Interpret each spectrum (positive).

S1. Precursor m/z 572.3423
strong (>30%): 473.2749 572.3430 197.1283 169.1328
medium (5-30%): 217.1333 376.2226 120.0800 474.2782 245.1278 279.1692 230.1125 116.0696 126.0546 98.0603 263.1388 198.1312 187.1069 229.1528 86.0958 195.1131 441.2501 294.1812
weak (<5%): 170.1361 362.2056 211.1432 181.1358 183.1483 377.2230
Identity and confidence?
Tentatively CC(C)CC(NC(=O)C(Cc1ccccc1)NC(=O)C1CCCN1C(=O)C1CCCN1C(=O)C(N)C(C)C)C(=O)O or a related isomer (C30H45N5O6, [M+H]+). RT 165 s.
Structure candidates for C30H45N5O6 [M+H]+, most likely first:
- 54% CC(C)CC(NC(=O)C(Cc1ccccc1)NC(=O)C1CCCN1C(=O)C1CCCN1C(=O)C(N)C(C)C)C(=O)O
- 5% CCC(C)C(NC(=O)C(Cc1ccccc1)NC(=O)C1CCCN1C(=O)C1CCCN1C(=O)C(N)C(C)C)C(=O)O (in silico)
- 41% something else
Peaks:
- m/z 86.0958 C5H12N+
- m/z 98.0603 C5H8NO+
- m/z 116.0696 C5H10NO2+
- m/z 120.0800 C8H10N+
- m/z 126.0546 C6H8NO2+
- m/z 169.1328 C9H17N2O+
- m/z 187.1069 C8H15N2O3+
- m/z 195.1131 C10H15N2O2+
- m/z 197.1283 C10H17N2O2+
- m/z 211.1432 C11H19N2O2+
- m/z 217.1333 C13H17N2O+
- m/z 230.1125 C9H16N3O4+
- m/z 245.1278 C14H17N2O2+
- m/z 263.1388 C14H19N2O3+
- m/z 279.1692 C15H23N2O3+
- m/z 294.1812 C15H24N3O3+
- m/z 473.2749 C25H37N4O5+ (loss of C5H9NO)
- m/z 572.3430 C30H46N5O6+ (precursor)

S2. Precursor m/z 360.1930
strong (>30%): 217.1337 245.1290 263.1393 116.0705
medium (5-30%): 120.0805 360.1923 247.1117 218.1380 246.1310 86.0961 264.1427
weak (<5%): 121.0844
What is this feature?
Likely Pro-Phe-Pro, O=C(NC(Cc1ccccc1)C(=O)N1CCCC1C(=O)O)C1CCCN1 or a close isomer (C19H25N3O4, [M+H]+). RT 140 s.
Structure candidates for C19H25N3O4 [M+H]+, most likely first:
- 72% Pro-Phe-Pro, O=C(NC(Cc1ccccc1)C(=O)N1CCCC1C(=O)O)C1CCCN1
- 8% Phe-Pro-Pro, NC(Cc1ccccc1)C(=O)N1CCCC1C(=O)N1CCCC1C(=O)O
- 20% something else
Peaks:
- m/z 86.0961 C5H12N+
- m/z 116.0705 C5H10NO2+
- m/z 120.0805 C8H10N+
- m/z 217.1337 C13H17N2O+
- m/z 245.1290 C14H17N2O2+
- m/z 247.1117 C18H15O+
- m/z 263.1393 C14H19N2O3+ (loss of C5H7NO)
- m/z 360.1923 C19H26N3O4+ (precursor)

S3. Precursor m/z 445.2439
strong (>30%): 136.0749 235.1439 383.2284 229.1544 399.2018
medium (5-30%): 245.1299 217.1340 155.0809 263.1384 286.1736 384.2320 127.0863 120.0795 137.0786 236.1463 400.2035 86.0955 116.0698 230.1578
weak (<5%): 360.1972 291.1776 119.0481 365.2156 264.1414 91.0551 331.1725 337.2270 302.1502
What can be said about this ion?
Losses from the precursor: C2H6O to 399.2018. Small ions: 116.0698 C5H10NO2+, 86.0955 C5H12N+. RT 169 s.

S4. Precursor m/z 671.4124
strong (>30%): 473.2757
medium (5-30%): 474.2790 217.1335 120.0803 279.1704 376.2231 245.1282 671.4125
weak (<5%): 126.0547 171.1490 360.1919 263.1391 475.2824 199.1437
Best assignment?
Tentatively CC(C)CC(NC(=O)C(Cc1ccccc1)NC(=O)C1CCCN1C(=O)C1CCCN1C(=O)C(NC(=O)C(N)C(C)C)C(C)C)C(=O)O or a related isomer (C35H54N6O7, [M+H]+). RT 168 s.
Structure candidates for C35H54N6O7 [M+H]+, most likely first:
- 58% CC(C)CC(NC(=O)C(Cc1ccccc1)NC(=O)C1CCCN1C(=O)C1CCCN1C(=O)C(NC(=O)C(N)C(C)C)C(C)C)C(=O)O
- 5% CCC(C)C(NC(=O)C(Cc1ccccc1)NC(=O)C1CCCN1C(=O)C1CCCN1C(=O)C(NC(=O)C(N)C(C)C)C(C)C)C(=O)O (in silico)
- 37% something else
Peaks:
- m/z 120.0803 C8H10N+
- m/z 126.0547 C6H8NO2+
- m/z 217.1335 C13H17N2O+
- m/z 245.1282 C14H17N2O2+
- m/z 279.1704 C15H23N2O3+
- m/z 473.2757 C25H37N4O5+
- m/z 671.4125 C35H55N6O7+ (precursor)

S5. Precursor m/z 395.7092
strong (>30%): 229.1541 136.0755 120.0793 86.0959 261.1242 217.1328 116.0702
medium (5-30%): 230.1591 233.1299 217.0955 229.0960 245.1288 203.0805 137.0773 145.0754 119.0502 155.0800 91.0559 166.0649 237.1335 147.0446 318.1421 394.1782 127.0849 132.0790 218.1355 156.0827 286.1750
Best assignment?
Small ions: 116.0702 C5H10NO2+, 86.0959 C5H12N+. Possible markers: 86.0959 (leucine or isoleucine immonium). RT 165 s.

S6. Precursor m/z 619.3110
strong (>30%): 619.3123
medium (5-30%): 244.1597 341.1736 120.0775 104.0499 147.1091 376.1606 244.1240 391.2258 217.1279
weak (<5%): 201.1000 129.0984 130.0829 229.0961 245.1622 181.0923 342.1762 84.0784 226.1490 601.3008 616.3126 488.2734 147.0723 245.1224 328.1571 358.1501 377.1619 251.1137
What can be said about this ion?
Losses from the precursor: H2O to 601.3008. Small ions: 104.0499 C7H6N+. RT 141 s.

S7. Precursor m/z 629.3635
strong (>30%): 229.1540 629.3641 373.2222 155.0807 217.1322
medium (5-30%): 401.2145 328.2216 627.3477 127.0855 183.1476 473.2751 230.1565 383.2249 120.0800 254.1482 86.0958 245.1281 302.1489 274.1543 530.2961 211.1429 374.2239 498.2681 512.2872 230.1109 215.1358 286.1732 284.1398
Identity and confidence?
Tentatively CCC(C)C(NC(=O)C1CCCN1C(=O)C(Cc1ccccc1)NC(=O)C1CCCN1C(=O)CN)C(=O)NC(C(=O)O)C(C)C or a related isomer (C32H48N6O7, [M+H]+). RT 165 s.
Structure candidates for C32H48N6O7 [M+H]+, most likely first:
- 33% CCC(C)C(NC(=O)C1CCCN1C(=O)C(Cc1ccccc1)NC(=O)C1CCCN1C(=O)CN)C(=O)NC(C(=O)O)C(C)C
- 4% CC(C)CC(NC(=O)C1CCCN1C(=O)C(Cc1ccccc1)NC(=O)C1CCCN1C(=O)CN)C(=O)NC(C(=O)O)C(C)C (in silico)
- 63% something else
Peaks:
- m/z 86.0958 C5H12N+
- m/z 120.0800 C8H10N+
- m/z 127.0855 C6H11N2O+
- m/z 155.0807 C7H11N2O2+
- m/z 183.1476 C10H19N2O+
- m/z 211.1429 C11H19N2O2+
- m/z 217.1322 C13H17N2O+
- m/z 229.1540 C11H21N2O3+
- m/z 245.1281 C14H17N2O2+
- m/z 254.1482 C12H20N3O3+
- m/z 274.1543 C15H20N3O2+
- m/z 302.1489 C16H20N3O3+
- m/z 498.2681 C26H36N5O5+
- m/z 512.2872 C27H38N5O5+
- m/z 530.2961 C27H40N5O6+ (loss of C5H9NO)
- m/z 629.3641 C32H49N6O7+ (precursor)

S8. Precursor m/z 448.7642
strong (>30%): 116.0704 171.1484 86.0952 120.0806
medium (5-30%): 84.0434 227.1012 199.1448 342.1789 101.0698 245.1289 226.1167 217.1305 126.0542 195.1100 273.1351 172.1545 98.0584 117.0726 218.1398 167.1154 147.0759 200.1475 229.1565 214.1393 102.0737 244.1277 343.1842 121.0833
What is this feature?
Small ions: 116.0704 C5H10NO2+, 101.0698 C4H9N2O+, 86.0952 C5H12N+. Possible markers: 86.0952 (leucine or isoleucine immonium). RT 165 s.

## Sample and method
Study organism: Escherichia coli
MS platform: maXis 4G
This injection: material: culture supernatant; medium: tryptic soy broth; extract: solid-phase extraction, methanol eluate
Data set: AMG Bloom Attack
